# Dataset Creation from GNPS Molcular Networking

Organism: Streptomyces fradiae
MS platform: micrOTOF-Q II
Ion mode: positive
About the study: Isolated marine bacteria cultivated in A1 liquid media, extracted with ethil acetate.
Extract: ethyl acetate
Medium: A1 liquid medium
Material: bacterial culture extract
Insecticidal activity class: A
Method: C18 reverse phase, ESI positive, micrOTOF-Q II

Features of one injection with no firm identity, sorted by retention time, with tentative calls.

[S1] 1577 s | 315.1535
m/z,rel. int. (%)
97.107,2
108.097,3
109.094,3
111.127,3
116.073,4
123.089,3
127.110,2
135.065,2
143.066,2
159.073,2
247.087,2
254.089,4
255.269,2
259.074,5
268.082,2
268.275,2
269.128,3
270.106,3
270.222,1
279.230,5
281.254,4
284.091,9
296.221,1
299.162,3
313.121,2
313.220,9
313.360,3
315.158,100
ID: The ion is C17H24NaO4+. This ion alone may not settle the call.

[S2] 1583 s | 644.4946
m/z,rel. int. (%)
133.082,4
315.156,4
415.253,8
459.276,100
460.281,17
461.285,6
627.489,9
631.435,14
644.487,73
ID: Ion C32H70NO11+, likely [M+NH4]+ of C32H66O11; structure open. Class: Organooxygen compounds. This scan alone may not settle the call. Estimated probability 0.84.
Ranked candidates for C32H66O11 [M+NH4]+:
- CC(C)CC(C)CC(CC(C)C)OCCOCCOCCOCCOCCOCCOCCOCCOCCOCCO: 0.07
- CCCCCCCCCCC(C)OCCOCCOCCOCCOCCOCCOCCOCCOCCOCCO (in silico): 0.04
- CCCCCCCCCCCCOCCOCCOCCOCCOCCOCCOCCOCCOCCOCCO: 0.04
- something else: 0.85
Annotated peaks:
- 644.487 C32H70NO11+ (precursor)
- 459.276 C20H43O11+ (loss of C12H27N)
- 415.253 C18H39O10+

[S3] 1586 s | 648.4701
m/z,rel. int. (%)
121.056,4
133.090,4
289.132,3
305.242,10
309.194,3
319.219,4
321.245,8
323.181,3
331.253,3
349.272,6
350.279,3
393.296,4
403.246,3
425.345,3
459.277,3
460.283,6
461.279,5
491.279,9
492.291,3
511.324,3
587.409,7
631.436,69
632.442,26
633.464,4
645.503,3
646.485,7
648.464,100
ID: Ion C34H66NO10+, likely [M+NH4]+ of C34H62O10; structure open. This scan alone may not settle the call. Estimated probability 0.70.
Ranked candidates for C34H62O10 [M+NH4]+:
- CCCCCCCCCCc1ccc(OCCOCCOCCOCCOCCOCCOCCOCCOCCO)cc1 (in silico): 0.12
- CCC(C)(C)c1ccc(OCCOCCOCCOCCOCCOCCOCCOCCOCCO)c(C(C)(C)CC)c1: 0.05
- something else: 0.83
Annotated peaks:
- 648.464 C34H66NO10+ (precursor)
- 631.436 C34H63O10+ (loss of NH3)
- 587.409 C32H59O9+ (loss of C2H7NO)
- 491.279 C24H43O10+ (loss of C10H23N)
- 460.283 C23H42NO8+ (loss of C11H24O2)
- 349.272 C22H37O3+

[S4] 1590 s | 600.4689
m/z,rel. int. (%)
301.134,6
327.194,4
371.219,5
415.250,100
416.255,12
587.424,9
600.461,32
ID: Tentatively Polidocanol, CCCCCCCCCCCCOCCOCCOCCOCCOCCOCCOCCOCCOCCO or a related isomer (C30H62O10, [M+NH4]+). Class: Organooxygen compounds. Estimated probability 0.59.
Ranked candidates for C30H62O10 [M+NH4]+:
- Polidocanol, CCCCCCCCCCCCOCCOCCOCCOCCOCCOCCOCCOCCOCCO: 0.29
- CCCCCCCCCCC(C)OCCOCCOCCOCCOCCOCCOCCOCCOCCO (in silico): 0.06
- something else: 0.65
Annotated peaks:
- 600.461 C30H66NO10+ (precursor)
- 415.250 C18H39O10+ (loss of C12H27N)

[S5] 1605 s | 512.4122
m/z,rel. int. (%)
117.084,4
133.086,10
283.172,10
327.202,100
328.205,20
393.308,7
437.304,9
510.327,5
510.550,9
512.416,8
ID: Tentative composition C26H58NO8+. Estimated probability 0.56.
Ranked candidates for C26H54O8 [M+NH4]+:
- Dodecylheptaglycol, CCCCCCCCCCCCOCCOCCOCCOCCOCCOCCOCCO: 0.38
- something else: 0.62
Annotated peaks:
- 512.416 C26H58NO8+ (precursor)
- 327.202 C14H31O8+ (loss of C12H27N)
- 283.172 C12H27O7+
- 133.086 C6H13O3+

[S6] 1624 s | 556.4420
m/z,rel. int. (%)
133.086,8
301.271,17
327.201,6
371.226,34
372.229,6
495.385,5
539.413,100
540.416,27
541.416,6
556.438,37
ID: Tentatively Octaethylene glycol monododecyl ether, CCCCCCCCCCCCOCCOCCOCCOCCOCCOCCOCCOCCO or a related isomer (C28H58O9, [M+NH4]+). Class: Organooxygen compounds. Estimated probability 0.69.
Ranked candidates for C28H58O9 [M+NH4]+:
- Octaethylene glycol monododecyl ether, CCCCCCCCCCCCOCCOCCOCCOCCOCCOCCOCCOCCO: 0.69
- something else: 0.31
Annotated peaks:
- 556.438 C28H62NO9+ (precursor)
- 539.413 C28H59O9+ (loss of NH3)
- 495.385 C26H55O8+ (loss of C2H7NO)
- 371.226 C16H35O9+ (loss of C12H27N)
- 327.201 C14H31O8+
- 301.271 C18H37O3+
- 133.086 C6H13O3+

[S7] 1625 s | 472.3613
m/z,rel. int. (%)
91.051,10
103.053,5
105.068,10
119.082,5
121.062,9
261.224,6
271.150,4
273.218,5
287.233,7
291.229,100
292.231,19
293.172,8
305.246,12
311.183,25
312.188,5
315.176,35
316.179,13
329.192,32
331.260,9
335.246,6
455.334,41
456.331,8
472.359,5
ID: Ion C26H50NO6+, likely [M+NH4]+ of C26H46O6; structure open. Some main peaks are unassigned, so the spectrum may be mixed.

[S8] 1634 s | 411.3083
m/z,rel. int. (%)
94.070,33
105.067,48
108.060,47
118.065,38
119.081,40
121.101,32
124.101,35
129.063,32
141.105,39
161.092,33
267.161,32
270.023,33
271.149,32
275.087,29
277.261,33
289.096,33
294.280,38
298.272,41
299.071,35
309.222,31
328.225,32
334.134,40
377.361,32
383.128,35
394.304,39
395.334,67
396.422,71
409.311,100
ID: Tentative composition C24H43O5+. This ion alone may not settle the call.

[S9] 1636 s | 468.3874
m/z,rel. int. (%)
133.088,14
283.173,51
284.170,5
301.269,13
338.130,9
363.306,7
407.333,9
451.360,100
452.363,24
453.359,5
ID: Tentatively Hexaethylene glycol monododecyl ether, CCCCCCCCCCCCOCCOCCOCCOCCOCCOCCO or a related isomer (C24H50O7, [M+NH4]+). Class: Organooxygen compounds. Estimated probability 0.67.
Ranked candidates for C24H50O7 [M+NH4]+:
- Hexaethylene glycol monododecyl ether, CCCCCCCCCCCCOCCOCCOCCOCCOCCOCCO: 0.67
- something else: 0.33
Annotated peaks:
- 451.360 C24H51O7+ (loss of NH3)
- 407.333 C22H47O6+ (loss of C2H7NO)
- 363.306 C20H43O5+ (loss of C4H11NO2)
- 284.170 C11H26NO7+ (loss of C13H28)
- 283.173 C12H27O7+ (loss of C12H27N)

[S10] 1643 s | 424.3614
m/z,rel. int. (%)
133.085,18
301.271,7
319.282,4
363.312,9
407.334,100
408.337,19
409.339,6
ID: Tentatively Laureth-5, CCCCCCCCCCCCOCCOCCOCCOCCOCCO or a related isomer (C22H46O6, [M+NH4]+). Class: Organooxygen compounds. Estimated probability 0.67.
Ranked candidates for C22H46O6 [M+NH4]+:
- Laureth-5, CCCCCCCCCCCCOCCOCCOCCOCCOCCO: 0.67
- CC(C)CCCCCCCCCOCCOCCOCCOCCOCCO: 0.04
- CCCCCC(C)CCCCCOCCOCCOCCOCCOCCO: 0.03
- CCCCCCC(C)CCCCOCCOCCOCCOCCOCCO: 0.03
- something else: 0.23
Annotated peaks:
- 407.334 C22H47O6+ (loss of NH3)
- 363.312 C20H43O5+ (loss of C2H7NO)
- 319.282 C18H39O4+ (loss of C4H11NO2)

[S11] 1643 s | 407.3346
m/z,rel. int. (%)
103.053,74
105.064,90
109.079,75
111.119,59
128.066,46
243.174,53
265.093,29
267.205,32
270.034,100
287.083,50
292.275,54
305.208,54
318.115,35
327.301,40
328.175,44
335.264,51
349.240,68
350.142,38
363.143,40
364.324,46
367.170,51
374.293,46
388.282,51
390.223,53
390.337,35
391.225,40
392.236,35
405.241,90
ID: Tentative composition C22H47O6+. This ion alone may not settle the call. Some main peaks are unassigned, so the spectrum may be mixed.

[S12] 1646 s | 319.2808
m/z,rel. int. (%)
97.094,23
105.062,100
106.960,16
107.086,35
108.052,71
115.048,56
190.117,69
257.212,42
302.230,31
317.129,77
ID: Low-mass fragments fit 115.048 C4H7N2O2+, 107.086 C8H11+.

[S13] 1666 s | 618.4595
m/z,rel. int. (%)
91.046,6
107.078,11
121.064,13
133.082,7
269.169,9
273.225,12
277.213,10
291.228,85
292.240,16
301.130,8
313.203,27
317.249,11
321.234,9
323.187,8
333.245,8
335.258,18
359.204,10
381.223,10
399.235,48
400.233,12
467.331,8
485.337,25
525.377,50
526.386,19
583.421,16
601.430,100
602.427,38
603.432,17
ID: Tentative composition C33H64NO9+. Estimated probability 0.82.
Annotated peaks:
- 602.427 C32H60NO9+ (loss of CH4)
- 601.430 C33H61O9+ (loss of NH3)
- 583.421 C33H59O8+ (loss of H2O + NH3)
- 525.377 C30H53O7+ (loss of C3H11NO2)
- 359.204 C18H31O7+
- 335.258 C21H35O3+
- 317.249 C21H33O2+
- 291.228 C19H31O2+
- 277.213 C18H29O2+
- 121.064 C8H9O+

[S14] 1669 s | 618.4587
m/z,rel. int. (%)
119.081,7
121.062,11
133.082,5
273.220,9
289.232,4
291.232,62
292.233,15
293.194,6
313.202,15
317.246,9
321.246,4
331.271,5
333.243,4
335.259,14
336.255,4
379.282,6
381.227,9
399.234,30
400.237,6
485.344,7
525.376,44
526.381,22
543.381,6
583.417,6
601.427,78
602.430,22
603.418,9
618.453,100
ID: Ion C33H64NO9+, likely [M+NH4]+ of C33H60O9; structure open. Estimated probability 0.81.
Annotated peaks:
- 618.453 C33H64NO9+ (precursor)
- 601.427 C33H61O9+ (loss of NH3)
- 583.417 C33H59O8+ (loss of H2O + NH3)
- 543.381 C30H55O8+ (loss of C3H9NO)
- 525.376 C30H53O7+ (loss of C3H11NO2)
- 485.344 C27H49O7+ (loss of C6H15NO2)
- 336.255 C20H34NO3+
- 333.243 C21H33O3+
- 317.246 C21H33O2+
- 293.194 C14H29O6+
- 291.232 C19H31O2+
- 273.220 C19H29O+

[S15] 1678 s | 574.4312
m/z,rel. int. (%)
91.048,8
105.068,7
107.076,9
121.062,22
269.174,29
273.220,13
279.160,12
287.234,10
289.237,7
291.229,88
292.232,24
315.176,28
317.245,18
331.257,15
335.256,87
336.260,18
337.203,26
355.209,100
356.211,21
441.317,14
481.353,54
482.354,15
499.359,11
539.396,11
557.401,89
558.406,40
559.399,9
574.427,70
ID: Tentative composition C31H60NO8+. Estimated probability 0.56.
Annotated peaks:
- 574.427 C31H60NO8+ (precursor)
- 557.401 C31H57O8+ (loss of NH3)
- 539.396 C31H55O7+ (loss of H2O + NH3)
- 499.359 C28H51O7+ (loss of C3H9NO)
- 481.353 C28H49O6+ (loss of C3H11NO2)
- 441.317 C25H45O6+ (loss of C6H15NO2)
- 291.229 C19H31O2+
- 289.237 C16H33O4+
- 287.234 C20H31O+
- 279.160 C16H23O4+
- 273.220 C19H29O+
- 269.174 C15H25O4+
- 121.062 C8H9O+
- 105.068 C8H9+
